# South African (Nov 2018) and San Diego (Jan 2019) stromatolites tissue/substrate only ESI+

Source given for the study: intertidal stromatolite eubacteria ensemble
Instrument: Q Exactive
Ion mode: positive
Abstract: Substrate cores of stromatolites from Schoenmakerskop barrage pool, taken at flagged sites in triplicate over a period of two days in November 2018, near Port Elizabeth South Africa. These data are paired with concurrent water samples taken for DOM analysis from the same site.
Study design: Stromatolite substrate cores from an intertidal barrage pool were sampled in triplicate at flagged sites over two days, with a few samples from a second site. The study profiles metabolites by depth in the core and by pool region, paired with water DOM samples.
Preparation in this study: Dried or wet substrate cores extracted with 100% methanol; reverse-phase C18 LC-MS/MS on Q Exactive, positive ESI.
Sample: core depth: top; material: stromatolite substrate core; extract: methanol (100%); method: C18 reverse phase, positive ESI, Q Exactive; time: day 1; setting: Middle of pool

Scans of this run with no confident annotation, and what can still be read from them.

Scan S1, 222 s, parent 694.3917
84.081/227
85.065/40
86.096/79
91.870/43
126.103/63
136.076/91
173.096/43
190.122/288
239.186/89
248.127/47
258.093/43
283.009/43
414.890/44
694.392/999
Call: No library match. No formula scored well. By mass alone: 136.076 C8H10NO+, 86.096 C5H12N+, 85.065 C5H9O+, 84.081 C5H10N+. Possible markers: 136.076 (tyrosine immonium), 86.096 (leucine or isoleucine immonium), 84.081 (lysine or pipecolate immonium).

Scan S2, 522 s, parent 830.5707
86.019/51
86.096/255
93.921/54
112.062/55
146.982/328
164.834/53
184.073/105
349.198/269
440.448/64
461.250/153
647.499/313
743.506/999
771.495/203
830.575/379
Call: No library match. No formula scored well. Mass differences fit C3H9N to 771.495. By mass alone: 86.096 C5H12N+.

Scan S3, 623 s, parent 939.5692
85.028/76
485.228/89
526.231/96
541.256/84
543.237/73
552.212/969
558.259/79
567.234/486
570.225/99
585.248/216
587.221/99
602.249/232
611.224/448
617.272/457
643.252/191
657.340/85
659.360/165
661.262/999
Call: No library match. No formula scored well. By mass alone: 85.028 C4H5O2+.
